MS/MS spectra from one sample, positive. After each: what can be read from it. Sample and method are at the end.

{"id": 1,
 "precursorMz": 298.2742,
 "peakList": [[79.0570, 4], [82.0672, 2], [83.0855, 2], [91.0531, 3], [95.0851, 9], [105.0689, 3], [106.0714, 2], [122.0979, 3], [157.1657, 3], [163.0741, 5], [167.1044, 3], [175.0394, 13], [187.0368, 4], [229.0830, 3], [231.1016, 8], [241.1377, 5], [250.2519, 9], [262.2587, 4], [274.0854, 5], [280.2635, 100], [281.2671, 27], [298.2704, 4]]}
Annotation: The ion is C18H36NO2+. A better scan would help confirm this. Observed at 366 s.
Peak formulas, by exact mass: 95.0851: C7H11+ | 250.2519: C17H32N+ (CH4O2 lost) | 280.2635: C18H34NO+ (H2O lost) | 298.2704: C18H36NO2+ precursor

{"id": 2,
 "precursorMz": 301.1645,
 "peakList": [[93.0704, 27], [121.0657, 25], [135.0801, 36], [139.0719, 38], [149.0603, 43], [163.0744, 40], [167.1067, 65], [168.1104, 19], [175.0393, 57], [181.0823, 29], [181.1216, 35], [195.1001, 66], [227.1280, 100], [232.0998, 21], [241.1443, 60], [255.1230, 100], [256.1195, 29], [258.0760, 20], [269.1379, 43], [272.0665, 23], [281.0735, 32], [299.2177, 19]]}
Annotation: Best ion formula, uncertain: C15H25O6+. Observed at 353 s.

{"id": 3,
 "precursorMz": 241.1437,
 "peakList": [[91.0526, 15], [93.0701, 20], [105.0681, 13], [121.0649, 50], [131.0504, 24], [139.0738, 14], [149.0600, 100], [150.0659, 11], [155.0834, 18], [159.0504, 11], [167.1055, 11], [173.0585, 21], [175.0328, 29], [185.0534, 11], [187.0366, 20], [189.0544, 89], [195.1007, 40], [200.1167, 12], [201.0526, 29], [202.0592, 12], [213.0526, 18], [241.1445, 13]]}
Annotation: Best ion formula, uncertain: C13H21O4+. A better scan would help confirm this. Much of the strong signal is not assigned to this ion. Observed at 347 s.

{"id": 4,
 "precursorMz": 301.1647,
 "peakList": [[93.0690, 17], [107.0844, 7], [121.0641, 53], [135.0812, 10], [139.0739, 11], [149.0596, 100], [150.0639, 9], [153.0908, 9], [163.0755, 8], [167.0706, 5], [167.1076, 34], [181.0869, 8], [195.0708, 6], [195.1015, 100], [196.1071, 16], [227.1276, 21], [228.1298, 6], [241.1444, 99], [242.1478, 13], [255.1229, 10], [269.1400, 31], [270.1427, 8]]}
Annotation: Best ion formula, uncertain: C15H25O6+. A better scan would help confirm this. Observed at 347 s.
Peak formulas, by exact mass: 93.0690: C7H9+ | 107.0844: C8H11+ | 121.0641: C8H9O+ | 135.0812: C9H11O+ | 149.0596: C9H9O2+ | 153.0908: C9H13O2+ | 163.0755: C10H11O2+ | 167.0706: C9H11O3+ | 195.1015: C11H15O3+ | 227.1276: C12H19O4+ (C3H6O2 lost) | 255.1229: C13H19O5+ (C2H6O lost)

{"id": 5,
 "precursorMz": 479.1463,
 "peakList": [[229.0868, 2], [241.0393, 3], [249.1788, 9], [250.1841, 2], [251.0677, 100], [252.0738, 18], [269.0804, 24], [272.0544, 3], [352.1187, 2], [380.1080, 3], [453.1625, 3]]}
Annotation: The ion is C28H24NaO6+. A better scan would help confirm this. Observed at 354 s.
Peak formulas, by exact mass: 251.0677: C14H12NaO3+ | 269.0804: C16H13O4+

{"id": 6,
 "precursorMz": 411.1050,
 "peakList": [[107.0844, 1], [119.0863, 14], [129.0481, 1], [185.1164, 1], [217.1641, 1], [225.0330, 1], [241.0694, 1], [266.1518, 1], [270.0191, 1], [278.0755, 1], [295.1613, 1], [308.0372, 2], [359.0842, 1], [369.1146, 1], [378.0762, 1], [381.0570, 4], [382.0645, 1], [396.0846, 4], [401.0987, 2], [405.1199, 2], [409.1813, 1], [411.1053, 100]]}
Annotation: Best ion formula, uncertain: C20H20NaO8+. Observed at 359 s.

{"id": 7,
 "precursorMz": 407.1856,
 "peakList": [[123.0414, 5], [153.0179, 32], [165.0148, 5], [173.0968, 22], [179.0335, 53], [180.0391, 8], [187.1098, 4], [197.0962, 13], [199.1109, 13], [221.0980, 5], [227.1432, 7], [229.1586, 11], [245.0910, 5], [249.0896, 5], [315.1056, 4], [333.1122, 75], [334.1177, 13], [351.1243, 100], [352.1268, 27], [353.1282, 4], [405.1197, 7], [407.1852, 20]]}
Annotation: The ion is C25H27O5+. Observed at 368 s.
Peak formulas, by exact mass: 153.0179: C7H5O4+ | 179.0335: C9H7O4+ | 197.0962: C14H13O+ | 199.1109: C14H15O+ | 227.1432: C16H19O+ | 229.1586: C16H21O+ | 249.0896: C17H13O2+ | 333.1122: C21H17O4+ (C4H10O lost) | 407.1852: C25H27O5+ precursor

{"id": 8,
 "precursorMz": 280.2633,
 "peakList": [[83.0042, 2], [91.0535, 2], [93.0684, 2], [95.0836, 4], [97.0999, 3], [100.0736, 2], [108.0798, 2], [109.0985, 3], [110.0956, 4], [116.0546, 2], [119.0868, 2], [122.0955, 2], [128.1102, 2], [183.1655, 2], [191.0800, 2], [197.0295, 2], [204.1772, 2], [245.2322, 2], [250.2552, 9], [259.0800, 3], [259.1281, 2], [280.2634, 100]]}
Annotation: The ion is C18H34NO+. Observed at 365 s.

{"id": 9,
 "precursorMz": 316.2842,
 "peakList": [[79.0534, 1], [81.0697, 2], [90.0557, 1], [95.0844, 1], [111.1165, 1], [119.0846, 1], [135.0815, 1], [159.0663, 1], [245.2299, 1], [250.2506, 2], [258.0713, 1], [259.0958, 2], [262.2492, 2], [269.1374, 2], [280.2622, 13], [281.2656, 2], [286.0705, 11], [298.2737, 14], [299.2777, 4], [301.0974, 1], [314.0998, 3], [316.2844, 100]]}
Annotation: C18H38NO3+; most likely C18H37NO3 as [M+H]+. No structure assigned. Observed at 355 s.
Peak formulas, by exact mass: 79.0534: C6H7+ | 81.0697: C6H9+ | 90.0557: C3H8NO2+ | 95.0844: C7H11+ | 111.1165: C8H15+ | 119.0846: C9H11+ | 280.2622: C18H34NO+ (2 H2O lost) | 298.2737: C18H36NO2+ (H2O lost) | 316.2844: C18H38NO3+ precursor
Chance of each structure for C18H37NO3 [M+H]+: 0.15 Prosopine, CC(O)CCCCCCCCCCC1CCC(O)C(CO)N1 | 0.85 not listed

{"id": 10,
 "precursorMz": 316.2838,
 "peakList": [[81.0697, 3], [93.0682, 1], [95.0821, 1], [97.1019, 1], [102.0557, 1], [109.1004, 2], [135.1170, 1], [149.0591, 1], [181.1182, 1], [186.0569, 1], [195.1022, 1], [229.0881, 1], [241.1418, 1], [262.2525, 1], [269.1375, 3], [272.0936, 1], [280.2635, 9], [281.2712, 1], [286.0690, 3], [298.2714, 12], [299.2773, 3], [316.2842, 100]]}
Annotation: Best ion formula, uncertain: C18H38NO3+. Observed at 356 s.

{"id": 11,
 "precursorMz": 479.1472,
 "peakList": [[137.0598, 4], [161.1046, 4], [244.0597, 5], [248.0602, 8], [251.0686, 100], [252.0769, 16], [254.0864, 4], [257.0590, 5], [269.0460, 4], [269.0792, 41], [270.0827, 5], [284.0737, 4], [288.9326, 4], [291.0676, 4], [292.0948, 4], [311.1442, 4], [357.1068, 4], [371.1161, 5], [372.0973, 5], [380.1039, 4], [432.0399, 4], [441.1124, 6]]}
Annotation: The ion is C28H24NaO6+. A better scan would help confirm this. Observed at 347 s.
Peak formulas, by exact mass: 137.0598: C8H9O2+ | 252.0769: C16H12O3+•

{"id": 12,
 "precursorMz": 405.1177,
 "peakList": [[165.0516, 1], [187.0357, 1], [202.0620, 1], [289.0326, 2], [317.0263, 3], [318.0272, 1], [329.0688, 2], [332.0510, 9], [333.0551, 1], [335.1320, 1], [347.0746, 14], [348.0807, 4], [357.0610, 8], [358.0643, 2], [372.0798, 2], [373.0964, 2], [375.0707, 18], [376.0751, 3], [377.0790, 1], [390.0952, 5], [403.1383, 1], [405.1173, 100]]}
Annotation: [M+H]+ of C20H20O9; a weak lead is 5,7-Dihydroxy-3,6,8,3',4'-pentamethoxyflavone, COc1ccc(-c2oc3c(OC)c(O)c(OC)c(O)c3c(=O)c2OC)cc1OC or something close to it. Class: Flavonoids. Observed at 354 s.
Peak formulas, by exact mass: 289.0326: C14H9O7+ | 332.0510: C16H12O8+• | 347.0746: C17H15O8+ (C3H6O lost) | 357.0610: C18H13O8+ (C2H8O lost) | 375.0707: C18H15O9+ (C2H6 lost) | 390.0952: C19H18O9+• | 405.1173: C20H21O9+ precursor
Chance of each structure for C20H20O9 [M+H]+: 0.16 COc1ccc(-c2oc3c(OC)c(OC)c(O)c(O)c3c(=O)c2OC)cc1OC | 0.11 5,7-Dihydroxy-3,6,8,3',4'-pentamethoxyflavone, COc1ccc(-c2oc3c(OC)c(O)c(OC)c(O)c3c(=O)c2OC)cc1OC | 0.04 3,5-dihydroxy-6,7,8,3',4'-pentamethoxyflavone, COc1ccc(-c2oc3c(OC)c(OC)c(OC)c(O)c3c(=O)c2O)cc1OC | 0.69 not listed

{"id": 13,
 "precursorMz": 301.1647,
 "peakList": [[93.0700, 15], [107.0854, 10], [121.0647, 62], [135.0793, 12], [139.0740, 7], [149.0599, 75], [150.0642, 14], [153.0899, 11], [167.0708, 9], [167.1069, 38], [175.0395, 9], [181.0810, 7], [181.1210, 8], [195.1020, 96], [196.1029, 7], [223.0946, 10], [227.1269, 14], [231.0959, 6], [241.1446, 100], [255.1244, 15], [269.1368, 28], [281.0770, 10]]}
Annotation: C15H25O6+; most likely C15H24O6 as [M+H]+. No structure assigned. Observed at 348 s.
Peak formulas, by exact mass: 93.0700: C7H9+ | 107.0854: C8H11+ | 121.0647: C8H9O+ | 135.0793: C9H11O+ | 149.0599: C9H9O2+ | 153.0899: C9H13O2+ | 167.0708: C9H11O3+ | 167.1069: C10H15O2+ | 181.1210: C11H17O2+ | 195.1020: C11H15O3+ | 227.1269: C12H19O4+ (C3H6O2 lost) | 269.1368: C14H21O5+ (CH4O lost)

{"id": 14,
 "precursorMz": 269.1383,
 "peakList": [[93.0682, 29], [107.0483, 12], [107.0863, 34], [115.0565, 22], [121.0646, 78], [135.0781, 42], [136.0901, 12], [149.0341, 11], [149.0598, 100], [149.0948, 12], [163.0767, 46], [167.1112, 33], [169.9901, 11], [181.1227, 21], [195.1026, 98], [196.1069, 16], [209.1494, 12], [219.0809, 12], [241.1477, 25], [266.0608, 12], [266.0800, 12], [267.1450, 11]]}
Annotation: The ion is C14H21O5+. Observed at 346 s.

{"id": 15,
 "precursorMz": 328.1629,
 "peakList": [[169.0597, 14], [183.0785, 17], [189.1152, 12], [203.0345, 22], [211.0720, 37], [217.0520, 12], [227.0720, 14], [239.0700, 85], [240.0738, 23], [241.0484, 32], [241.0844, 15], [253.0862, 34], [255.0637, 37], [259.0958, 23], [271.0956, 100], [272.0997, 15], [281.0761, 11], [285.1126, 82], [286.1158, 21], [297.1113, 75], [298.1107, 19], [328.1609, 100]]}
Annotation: Reads as calcium adduct ion (CaC15H30NO2S+). Observed at 347 s.

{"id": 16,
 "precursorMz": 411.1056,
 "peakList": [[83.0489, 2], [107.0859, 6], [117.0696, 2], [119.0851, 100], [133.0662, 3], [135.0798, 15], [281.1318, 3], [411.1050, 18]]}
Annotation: Best ion formula, uncertain: C20H20NaO8+. Observed at 361 s.
Peak formulas, by exact mass: 107.0859: C8H11+ | 119.0851: C9H11+ | 135.0798: C9H11O+ | 411.1050: C20H20NaO8+ precursor

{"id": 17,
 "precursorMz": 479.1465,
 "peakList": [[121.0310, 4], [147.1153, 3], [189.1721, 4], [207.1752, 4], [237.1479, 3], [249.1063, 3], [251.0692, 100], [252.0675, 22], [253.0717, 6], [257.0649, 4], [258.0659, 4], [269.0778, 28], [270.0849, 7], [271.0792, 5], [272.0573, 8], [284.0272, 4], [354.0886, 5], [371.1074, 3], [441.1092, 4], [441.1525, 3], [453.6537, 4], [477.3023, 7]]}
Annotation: The ion is C28H24NaO6+. A better scan would help confirm this. Observed at 353 s.
Peak formulas, by exact mass: 251.0692: C16H11O3+ | 269.0778: C14H14NaO4+

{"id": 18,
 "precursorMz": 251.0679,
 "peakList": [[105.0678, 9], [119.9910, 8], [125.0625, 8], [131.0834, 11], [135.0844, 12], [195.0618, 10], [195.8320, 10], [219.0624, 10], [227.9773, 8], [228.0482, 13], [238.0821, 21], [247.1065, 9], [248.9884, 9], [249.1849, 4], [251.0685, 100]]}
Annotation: The ion is C14H12NaO3+. Another ion of the same compound would help confirm this. Observed at 364 s.

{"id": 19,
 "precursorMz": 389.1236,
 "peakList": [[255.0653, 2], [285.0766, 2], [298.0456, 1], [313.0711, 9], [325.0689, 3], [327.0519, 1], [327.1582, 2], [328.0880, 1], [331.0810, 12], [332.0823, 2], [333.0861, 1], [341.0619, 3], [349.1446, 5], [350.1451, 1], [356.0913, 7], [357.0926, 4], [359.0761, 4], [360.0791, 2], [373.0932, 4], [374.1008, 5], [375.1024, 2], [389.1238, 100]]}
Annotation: The ion is C20H21O8+. A better scan would help confirm this. Observed at 351 s.

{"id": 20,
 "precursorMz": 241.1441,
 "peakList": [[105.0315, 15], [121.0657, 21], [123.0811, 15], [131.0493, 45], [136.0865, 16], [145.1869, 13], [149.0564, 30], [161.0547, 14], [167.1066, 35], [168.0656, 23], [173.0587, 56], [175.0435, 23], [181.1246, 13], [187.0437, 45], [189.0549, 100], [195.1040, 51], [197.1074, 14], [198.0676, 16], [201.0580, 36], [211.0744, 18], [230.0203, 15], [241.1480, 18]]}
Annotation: Best ion formula, uncertain: C13H21O4+. A better scan would help confirm this. Much of the strong signal is not assigned to this ion. Observed at 349 s.

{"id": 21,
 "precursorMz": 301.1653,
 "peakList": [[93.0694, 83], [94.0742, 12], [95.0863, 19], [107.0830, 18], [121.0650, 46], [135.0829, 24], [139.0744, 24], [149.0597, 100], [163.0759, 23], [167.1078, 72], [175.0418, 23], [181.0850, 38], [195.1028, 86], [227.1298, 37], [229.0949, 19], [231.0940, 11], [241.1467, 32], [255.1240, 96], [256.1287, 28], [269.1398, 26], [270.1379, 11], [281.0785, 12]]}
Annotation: Best ion formula, uncertain: C15H25O6+. A better scan would help confirm this. Observed at 352 s.

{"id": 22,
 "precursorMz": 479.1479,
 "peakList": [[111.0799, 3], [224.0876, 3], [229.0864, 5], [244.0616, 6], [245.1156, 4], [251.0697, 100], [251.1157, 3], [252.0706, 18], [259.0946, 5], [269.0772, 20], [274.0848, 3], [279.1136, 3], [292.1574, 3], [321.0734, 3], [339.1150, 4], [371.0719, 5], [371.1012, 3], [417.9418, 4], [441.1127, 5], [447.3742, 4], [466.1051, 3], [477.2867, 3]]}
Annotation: Best ion formula, uncertain: C28H24NaO6+. A better scan would help confirm this. Observed at 352 s.
Peak formulas, by exact mass: 229.0864: C14H13O3+ | 251.0697: C16H11O3+ | 259.0946: C13H16NaO4+ | 269.0772: C14H14NaO4+

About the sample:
Organism: Citrus sinensis
Mass spectrometer: maXis 4G
Preparation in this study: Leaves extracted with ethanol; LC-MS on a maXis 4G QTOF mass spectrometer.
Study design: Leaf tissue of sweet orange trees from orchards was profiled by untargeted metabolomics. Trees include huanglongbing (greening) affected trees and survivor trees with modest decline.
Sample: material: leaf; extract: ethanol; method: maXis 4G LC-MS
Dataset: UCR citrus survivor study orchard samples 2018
